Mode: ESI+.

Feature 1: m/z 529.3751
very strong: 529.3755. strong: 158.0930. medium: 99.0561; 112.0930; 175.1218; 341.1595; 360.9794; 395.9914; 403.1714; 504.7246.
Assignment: Small ions: 99.0561 C4H7N2O+. Retention 4.9 min.

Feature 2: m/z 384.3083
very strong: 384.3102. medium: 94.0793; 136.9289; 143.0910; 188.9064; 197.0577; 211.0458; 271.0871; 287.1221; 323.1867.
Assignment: Ion formula probably C20H43NNaO4+. This ion alone may not settle the call. Retention 5.0 min.

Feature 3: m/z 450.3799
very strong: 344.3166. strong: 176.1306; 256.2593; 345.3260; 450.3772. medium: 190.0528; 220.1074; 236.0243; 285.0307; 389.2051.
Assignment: Ion formula probably C24H52NO6+. Retention 5.1 min.

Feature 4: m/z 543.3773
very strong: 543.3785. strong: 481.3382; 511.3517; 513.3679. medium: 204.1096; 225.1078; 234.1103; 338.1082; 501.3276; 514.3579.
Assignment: Neutral losses: CH2O to 513.3679, CH4O to 511.3517, C3H6 to 501.3276. Retention 7.3 min.

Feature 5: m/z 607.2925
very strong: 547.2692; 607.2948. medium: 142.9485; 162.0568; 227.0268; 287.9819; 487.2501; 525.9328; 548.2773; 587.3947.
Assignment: Ion formula probably C36H39N4O5+. Retention 8.8 min.

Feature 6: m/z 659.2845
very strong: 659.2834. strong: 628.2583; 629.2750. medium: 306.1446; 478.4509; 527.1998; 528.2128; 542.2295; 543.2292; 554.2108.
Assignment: Neutral losses: CH2O to 629.2750. Retention 8.9 min.

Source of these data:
Source: Porites
Mass spectrometer: maXis
Study design: Coral (Porites) samples were collected to allow 3D visualization of the coral metabolome.
Material: coral tissue
Dataset: 3D Coral Metabolomics
MassIVE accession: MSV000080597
